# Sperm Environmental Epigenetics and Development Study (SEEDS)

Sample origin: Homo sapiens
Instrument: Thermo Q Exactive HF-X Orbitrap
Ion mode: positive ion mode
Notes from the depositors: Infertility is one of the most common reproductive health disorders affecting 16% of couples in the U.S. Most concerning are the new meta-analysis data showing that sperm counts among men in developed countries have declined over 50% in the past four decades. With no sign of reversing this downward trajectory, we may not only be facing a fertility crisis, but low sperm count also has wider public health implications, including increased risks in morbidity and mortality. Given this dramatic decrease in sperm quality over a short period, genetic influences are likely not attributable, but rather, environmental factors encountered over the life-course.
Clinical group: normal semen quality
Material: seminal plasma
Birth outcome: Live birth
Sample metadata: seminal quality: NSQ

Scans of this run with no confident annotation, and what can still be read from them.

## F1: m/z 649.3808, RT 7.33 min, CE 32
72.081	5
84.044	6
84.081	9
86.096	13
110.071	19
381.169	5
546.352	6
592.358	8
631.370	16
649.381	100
Mass differences fit H2O to 631.370. By mass alone: 110.071 C5H8N3+, 86.096 C5H12N+, 84.081 C5H10N+, 84.044 C4H6NO+, 72.081 C4H10N+. Possible markers: 110.071 (histidine immonium), 86.096 (leucine or isoleucine immonium), 84.081 (lysine or pipecolate immonium). Tentative formulas, best first: C33H53N4O9+ (score 0.42, explains 92%). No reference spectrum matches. The spectrum may be mixed.

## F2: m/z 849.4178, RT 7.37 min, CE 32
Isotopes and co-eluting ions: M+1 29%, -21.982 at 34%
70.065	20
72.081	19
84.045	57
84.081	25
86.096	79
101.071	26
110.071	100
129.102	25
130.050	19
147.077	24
By mass alone: 147.077 C5H11N2O3+, 130.050 C5H8NO3+, 129.102 C6H13N2O+, 110.071 C5H8N3+, 101.071 C4H9N2O+, 86.096 C5H12N+, 84.081 C5H10N+, 84.045 C4H6NO+, 72.081 C4H10N+, 70.065 C4H8N+. Possible markers: 110.071 (histidine immonium), 86.096 (leucine or isoleucine immonium), 84.081 (lysine or pipecolate immonium). Formula: undetermined. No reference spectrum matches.

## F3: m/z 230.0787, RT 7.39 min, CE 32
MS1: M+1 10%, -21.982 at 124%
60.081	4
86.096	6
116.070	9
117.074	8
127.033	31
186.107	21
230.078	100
By mass alone: 116.070 C5H10NO2+, 86.096 C5H12N+, 60.081 C3H10N+. Possible markers: 86.096 (leucine or isoleucine immonium). Formula: undetermined. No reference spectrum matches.

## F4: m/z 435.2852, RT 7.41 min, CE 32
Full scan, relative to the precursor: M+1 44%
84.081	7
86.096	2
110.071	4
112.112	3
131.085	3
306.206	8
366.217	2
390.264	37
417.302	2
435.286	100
Best ion formula, uncertain: C24H39N2O5+. Confidence 0.51.
Annotated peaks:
  435.286: C24H39N2O5+ precursor
  390.264: C23H36NO4+ (CH3NO lost)
  306.206: C18H28NO3+
  131.085: C10H11+
  112.112: C7H14N+
  86.096: C5H12N+
  84.081: C5H10N+

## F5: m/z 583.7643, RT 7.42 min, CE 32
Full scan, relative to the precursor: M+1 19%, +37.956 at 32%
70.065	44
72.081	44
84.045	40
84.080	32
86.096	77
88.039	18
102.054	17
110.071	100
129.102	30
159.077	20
By mass alone: 129.102 C6H13N2O+, 110.071 C5H8N3+, 88.039 C3H6NO2+, 86.096 C5H12N+, 84.080 C5H10N+, 84.045 C4H6NO+, 72.081 C4H10N+, 70.065 C4H8N+. Possible markers: 110.071 (histidine immonium), 86.096 (leucine or isoleucine immonium), 84.080 (lysine or pipecolate immonium). Formula: undetermined. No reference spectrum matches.

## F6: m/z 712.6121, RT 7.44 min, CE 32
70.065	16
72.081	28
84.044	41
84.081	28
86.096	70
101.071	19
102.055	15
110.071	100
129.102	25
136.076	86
By mass alone: 136.076 C8H10NO+, 129.102 C6H13N2O+, 110.071 C5H8N3+, 102.055 C4H8NO2+, 101.071 C4H9N2O+, 86.096 C5H12N+, 84.081 C5H10N+, 84.044 C4H6NO+, 72.081 C4H10N+, 70.065 C4H8N+. Possible markers: 136.076 (tyrosine immonium), 110.071 (histidine immonium), 86.096 (leucine or isoleucine immonium). Formula: undetermined. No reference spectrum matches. The spectrum may be mixed.

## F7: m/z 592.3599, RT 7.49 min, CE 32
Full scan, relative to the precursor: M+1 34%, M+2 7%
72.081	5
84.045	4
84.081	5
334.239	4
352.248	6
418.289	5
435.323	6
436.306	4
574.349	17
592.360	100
Mass differences fit H2O to 574.349. Tentative formulas, best first: C31H50N3O8+ (score 0.82, explains 85%). If right, neutral C31H49N3O8, [M+H]+. Assuming C31H50N3O8+: fragments: 574.349 C31H48N3O7+, 436.306 C25H42NO5+, 435.323 C25H43N2O4+, 352.248 C20H34NO4+, 334.239 C20H32NO3+, 84.081 C5H10N+, 84.045 C4H6NO+, 72.081 C4H10N+. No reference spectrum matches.

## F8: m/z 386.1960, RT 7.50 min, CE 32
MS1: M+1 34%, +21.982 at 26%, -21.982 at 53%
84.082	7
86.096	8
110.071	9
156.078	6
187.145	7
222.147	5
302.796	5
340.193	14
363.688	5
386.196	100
Best ion formula, uncertain: C22H28NO5+.

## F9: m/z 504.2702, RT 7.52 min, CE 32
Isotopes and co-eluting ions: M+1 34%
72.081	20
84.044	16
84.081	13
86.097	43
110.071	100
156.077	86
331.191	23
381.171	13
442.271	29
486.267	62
Best ion formula, uncertain: C26H38N3O7+. Confidence 0.57.
Annotated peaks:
  442.271: C25H36N3O4+ (CH2O3 lost)
  381.171: C23H25O5+
  331.191: C20H27O4+
  156.077: C6H10N3O2+
  110.071: C5H8N3+
  86.097: C5H12N+
  84.081: C5H10N+
  84.044: C4H6NO+
  72.081: C4H10N+

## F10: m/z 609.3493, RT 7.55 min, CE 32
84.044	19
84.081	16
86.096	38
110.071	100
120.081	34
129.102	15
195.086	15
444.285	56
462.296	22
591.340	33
Mass differences fit H2O to 591.340. Tentative formulas, best first: C30H49N4O9+ (score 0.79, explains 92%). If right, neutral C30H48N4O9, [M+H]+. Assuming C30H49N4O9+: main product ions: 591.340 C30H47N4O8+, 462.296 C25H40N3O5+, 444.285 C25H38N3O4+, 195.086 C7H15O6+, 129.102 C6H13N2O+, 120.081 C8H10N+, 110.071 C5H8N3+, 86.096 C5H12N+, 84.081 C5H10N+, 84.044 C4H6NO+. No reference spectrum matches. The spectrum may be mixed.

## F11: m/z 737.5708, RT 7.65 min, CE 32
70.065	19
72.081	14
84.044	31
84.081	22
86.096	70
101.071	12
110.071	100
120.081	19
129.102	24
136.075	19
By mass alone: 136.075 C8H10NO+, 129.102 C6H13N2O+, 120.081 C8H10N+, 110.071 C5H8N3+, 101.071 C4H9N2O+, 86.096 C5H12N+, 84.081 C5H10N+, 84.044 C4H6NO+, 72.081 C4H10N+, 70.065 C4H8N+. Possible markers: 136.075 (tyrosine immonium), 120.081 (phenylalanine immonium), 110.071 (histidine immonium). Formula: undetermined. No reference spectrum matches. The spectrum may be mixed.

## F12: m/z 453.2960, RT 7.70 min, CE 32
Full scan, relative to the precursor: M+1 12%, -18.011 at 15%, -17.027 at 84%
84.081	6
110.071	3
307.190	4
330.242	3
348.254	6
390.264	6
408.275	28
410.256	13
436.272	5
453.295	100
Mass differences fit CH3NO to 408.275. By mass alone: 110.071 C5H8N3+, 84.081 C5H10N+. Possible markers: 84.081 (lysine or pipecolate immonium). Formula: undetermined. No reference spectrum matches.

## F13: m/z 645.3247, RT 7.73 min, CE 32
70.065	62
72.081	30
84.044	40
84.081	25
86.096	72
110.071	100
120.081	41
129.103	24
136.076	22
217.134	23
By mass alone: 136.076 C8H10NO+, 129.103 C6H13N2O+, 120.081 C8H10N+, 110.071 C5H8N3+, 86.096 C5H12N+, 84.081 C5H10N+, 84.044 C4H6NO+, 72.081 C4H10N+, 70.065 C4H8N+. Possible markers: 136.076 (tyrosine immonium), 120.081 (phenylalanine immonium), 110.071 (histidine immonium). Formula: undetermined. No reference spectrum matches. The spectrum may be mixed.

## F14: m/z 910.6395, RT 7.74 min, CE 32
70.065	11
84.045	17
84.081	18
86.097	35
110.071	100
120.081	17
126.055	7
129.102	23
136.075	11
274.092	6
By mass alone: 136.075 C8H10NO+, 129.102 C6H13N2O+, 126.055 C6H8NO2+, 120.081 C8H10N+, 110.071 C5H8N3+, 86.097 C5H12N+, 84.081 C5H10N+, 84.045 C4H6NO+, 70.065 C4H8N+. Possible markers: 120.081 (phenylalanine immonium), 110.071 (histidine immonium), 86.097 (leucine or isoleucine immonium). Formula: undetermined. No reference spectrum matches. The spectrum may be mixed.

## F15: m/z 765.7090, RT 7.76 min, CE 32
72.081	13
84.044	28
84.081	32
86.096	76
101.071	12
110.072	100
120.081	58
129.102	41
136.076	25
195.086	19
By mass alone: 136.076 C8H10NO+, 129.102 C6H13N2O+, 120.081 C8H10N+, 110.072 C5H8N3+, 101.071 C4H9N2O+, 86.096 C5H12N+, 84.081 C5H10N+, 84.044 C4H6NO+, 72.081 C4H10N+. Possible markers: 136.076 (tyrosine immonium), 120.081 (phenylalanine immonium), 110.072 (histidine immonium). Formula: undetermined. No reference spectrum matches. The spectrum may be mixed.

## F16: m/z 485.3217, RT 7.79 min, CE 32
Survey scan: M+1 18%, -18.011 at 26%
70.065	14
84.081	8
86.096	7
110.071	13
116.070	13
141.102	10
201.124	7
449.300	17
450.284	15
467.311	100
Best ion formula, uncertain: C25H45N2O7+. Confidence 0.72.
Annotated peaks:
  467.311: C25H43N2O6+ (H2O lost)
  450.284: C25H40NO6+ (H2O + NH3 lost)
  201.124: C9H17N2O3+
  141.102: C7H13N2O+
  116.070: C5H10NO2+
  86.096: C5H12N+
  84.081: C5H10N+
  70.065: C4H8N+

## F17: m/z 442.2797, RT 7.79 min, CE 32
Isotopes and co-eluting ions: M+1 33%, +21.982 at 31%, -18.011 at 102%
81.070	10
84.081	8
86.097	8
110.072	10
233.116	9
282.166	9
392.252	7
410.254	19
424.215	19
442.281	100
Mass differences fit CH4O to 410.254. By mass alone: 110.072 C5H8N3+, 86.097 C5H12N+, 84.081 C5H10N+, 81.070 C6H9+. Possible markers: 110.072 (histidine immonium), 86.097 (leucine or isoleucine immonium), 84.081 (lysine or pipecolate immonium). Formula: undetermined. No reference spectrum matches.

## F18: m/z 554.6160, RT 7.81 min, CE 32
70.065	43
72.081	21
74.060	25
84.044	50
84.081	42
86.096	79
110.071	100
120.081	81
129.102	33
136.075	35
By mass alone: 129.102 C6H13N2O+, 120.081 C8H10N+, 110.071 C5H8N3+, 86.096 C5H12N+, 84.081 C5H10N+, 84.044 C4H6NO+, 74.060 C3H8NO+, 72.081 C4H10N+, 70.065 C4H8N+. Possible markers: 120.081 (phenylalanine immonium), 110.071 (histidine immonium), 86.096 (leucine or isoleucine immonium). Formula: undetermined. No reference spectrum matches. The spectrum may be mixed.

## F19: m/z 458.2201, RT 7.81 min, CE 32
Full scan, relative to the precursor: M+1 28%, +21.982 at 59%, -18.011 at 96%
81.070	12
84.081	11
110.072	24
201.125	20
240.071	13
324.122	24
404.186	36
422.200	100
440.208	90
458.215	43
Mass differences fit 2 H2O to 422.200. By mass alone: 110.072 C5H8N3+, 84.081 C5H10N+, 81.070 C6H9+. Possible markers: 110.072 (histidine immonium). Formula: undetermined. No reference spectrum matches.

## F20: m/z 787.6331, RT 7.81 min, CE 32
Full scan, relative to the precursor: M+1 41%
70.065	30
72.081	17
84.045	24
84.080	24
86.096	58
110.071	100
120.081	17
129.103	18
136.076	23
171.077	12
By mass alone: 171.077 C7H11N2O3+, 129.103 C6H13N2O+, 120.081 C8H10N+, 110.071 C5H8N3+, 86.096 C5H12N+, 84.080 C5H10N+, 84.045 C4H6NO+, 72.081 C4H10N+, 70.065 C4H8N+. Possible markers: 120.081 (phenylalanine immonium), 110.071 (histidine immonium), 86.096 (leucine or isoleucine immonium). Formula: undetermined. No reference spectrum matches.

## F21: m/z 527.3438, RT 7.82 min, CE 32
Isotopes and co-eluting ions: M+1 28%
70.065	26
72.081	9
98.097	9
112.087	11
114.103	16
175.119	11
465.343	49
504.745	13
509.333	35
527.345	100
C26H47N4O7+; most likely C26H46N4O7 as [M+H]+. No structure assigned. Confidence 0.77.
Annotated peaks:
  527.345: C26H47N4O7+ precursor
  509.333: C26H45N4O6+ (H2O lost)
  465.343: C25H45N4O4+ (CH2O3 lost)
  175.119: C6H15N4O2+
  114.103: C5H12N3+
  112.087: C5H10N3+
  98.097: C6H12N+
  72.081: C4H10N+
  70.065: C4H8N+

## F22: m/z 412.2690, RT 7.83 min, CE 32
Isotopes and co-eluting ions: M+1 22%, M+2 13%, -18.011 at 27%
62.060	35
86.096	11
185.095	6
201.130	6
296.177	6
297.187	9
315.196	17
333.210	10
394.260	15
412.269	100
Best ion formula, uncertain: C22H38NO6+. Confidence 0.83.
Annotated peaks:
  412.269: C22H38NO6+ precursor
  394.260: C22H36NO5+ (H2O lost)
  315.196: C20H27O3+ (C2H11NO3 lost)
  296.177: C20H24O2+•
  185.095: C13H13O+
  86.096: C5H12N+
  62.060: C2H8NO+

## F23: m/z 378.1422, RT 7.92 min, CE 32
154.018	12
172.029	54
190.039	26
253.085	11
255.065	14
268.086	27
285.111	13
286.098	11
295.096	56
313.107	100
Tentative formulas, best first: C14H25N3O7P+ (score 0.26, explains 81%). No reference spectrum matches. The spectrum may be mixed.

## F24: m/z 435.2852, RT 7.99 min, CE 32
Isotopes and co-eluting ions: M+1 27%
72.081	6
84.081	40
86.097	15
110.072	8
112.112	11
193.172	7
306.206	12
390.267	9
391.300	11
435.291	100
By mass alone: 112.112 C7H14N+, 110.072 C5H8N3+, 86.097 C5H12N+, 84.081 C5H10N+, 72.081 C4H10N+. Possible markers: 110.072 (histidine immonium), 86.097 (leucine or isoleucine immonium), 84.081 (lysine or pipecolate immonium). Tentative formulas, best first: C24H39N2O5+ (score 0.43, explains 55%). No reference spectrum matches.

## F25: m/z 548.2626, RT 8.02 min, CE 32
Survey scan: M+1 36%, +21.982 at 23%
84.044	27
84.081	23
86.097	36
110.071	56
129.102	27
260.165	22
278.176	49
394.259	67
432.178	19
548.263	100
By mass alone: 129.102 C6H13N2O+, 110.071 C5H8N3+, 86.097 C5H12N+, 84.081 C5H10N+, 84.044 C4H6NO+. Possible markers: 110.071 (histidine immonium), 86.097 (leucine or isoleucine immonium), 84.081 (lysine or pipecolate immonium). Formula: undetermined. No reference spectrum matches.

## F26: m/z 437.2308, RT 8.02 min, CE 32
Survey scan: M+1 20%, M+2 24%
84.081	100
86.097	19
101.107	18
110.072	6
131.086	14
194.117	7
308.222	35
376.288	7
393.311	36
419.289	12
By mass alone: 131.086 C10H11+, 101.107 C5H13N2+, 86.097 C5H12N+, 84.081 C5H10N+. Possible markers: 86.097 (leucine or isoleucine immonium), 84.081 (lysine or pipecolate immonium). Formula: undetermined. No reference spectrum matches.

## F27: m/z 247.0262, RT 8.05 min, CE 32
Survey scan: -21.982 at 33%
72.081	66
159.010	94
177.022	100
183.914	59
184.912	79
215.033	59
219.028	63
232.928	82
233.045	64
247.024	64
Formula: undetermined. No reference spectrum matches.

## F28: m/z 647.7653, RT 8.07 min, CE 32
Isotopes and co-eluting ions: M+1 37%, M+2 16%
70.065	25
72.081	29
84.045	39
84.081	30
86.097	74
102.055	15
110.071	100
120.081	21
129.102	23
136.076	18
By mass alone: 120.081 C8H10N+, 110.071 C5H8N3+, 102.055 C4H8NO2+, 86.097 C5H12N+, 84.081 C5H10N+, 84.045 C4H6NO+, 72.081 C4H10N+, 70.065 C4H8N+. Possible markers: 120.081 (phenylalanine immonium), 110.071 (histidine immonium), 86.097 (leucine or isoleucine immonium). Formula: undetermined. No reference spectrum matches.

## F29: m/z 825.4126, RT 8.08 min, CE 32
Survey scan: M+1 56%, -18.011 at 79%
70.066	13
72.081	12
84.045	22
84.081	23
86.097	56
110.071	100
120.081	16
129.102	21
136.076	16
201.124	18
By mass alone: 136.076 C8H10NO+, 129.102 C6H13N2O+, 120.081 C8H10N+, 110.071 C5H8N3+, 86.097 C5H12N+, 84.081 C5H10N+, 84.045 C4H6NO+, 72.081 C4H10N+, 70.066 C4H8N+. Possible markers: 136.076 (tyrosine immonium), 120.081 (phenylalanine immonium), 110.071 (histidine immonium). Formula: undetermined. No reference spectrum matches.

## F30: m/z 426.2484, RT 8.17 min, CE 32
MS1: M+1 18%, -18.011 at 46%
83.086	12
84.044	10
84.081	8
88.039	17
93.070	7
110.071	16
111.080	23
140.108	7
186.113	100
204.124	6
The ion is C22H36NO7+. This scan alone may not settle the call. Confidence 0.93.
Annotated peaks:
  186.113: C9H16NO3+
  140.108: C8H14NO+
  111.080: C7H11O+
  93.070: C7H9+
  88.039: C3H6NO2+
  84.081: C5H10N+
  84.044: C4H6NO+
  83.086: C6H11+

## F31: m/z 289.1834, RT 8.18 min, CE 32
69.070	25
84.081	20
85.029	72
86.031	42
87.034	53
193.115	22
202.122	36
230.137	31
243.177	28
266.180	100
By mass alone: 85.029 C4H5O2+, 84.081 C5H10N+, 69.070 C5H9+. Possible markers: 84.081 (lysine or pipecolate immonium). Formula: undetermined. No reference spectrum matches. The spectrum may be mixed.

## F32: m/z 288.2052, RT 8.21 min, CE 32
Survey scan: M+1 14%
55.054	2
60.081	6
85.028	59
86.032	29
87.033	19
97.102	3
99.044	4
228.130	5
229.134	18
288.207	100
By mass alone: 97.102 C7H13+, 85.028 C4H5O2+, 60.081 C3H10N+. Possible markers: 85.028 (the acylcarnitine marker). Formula: undetermined. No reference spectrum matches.

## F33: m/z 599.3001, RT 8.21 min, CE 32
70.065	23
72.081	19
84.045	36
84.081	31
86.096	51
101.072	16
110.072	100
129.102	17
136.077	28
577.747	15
By mass alone: 129.102 C6H13N2O+, 110.072 C5H8N3+, 86.096 C5H12N+, 84.081 C5H10N+, 84.045 C4H6NO+, 72.081 C4H10N+, 70.065 C4H8N+. Possible markers: 110.072 (histidine immonium), 86.096 (leucine or isoleucine immonium), 84.081 (lysine or pipecolate immonium). Formula: undetermined. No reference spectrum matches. The spectrum may be mixed.

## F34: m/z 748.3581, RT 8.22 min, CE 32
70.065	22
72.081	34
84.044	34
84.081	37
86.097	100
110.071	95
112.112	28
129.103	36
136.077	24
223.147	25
By mass alone: 129.103 C6H13N2O+, 112.112 C7H14N+, 110.071 C5H8N3+, 86.097 C5H12N+, 84.081 C5H10N+, 84.044 C4H6NO+, 72.081 C4H10N+, 70.065 C4H8N+. Possible markers: 110.071 (histidine immonium), 86.097 (leucine or isoleucine immonium), 84.081 (lysine or pipecolate immonium). Formula: undetermined. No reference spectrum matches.
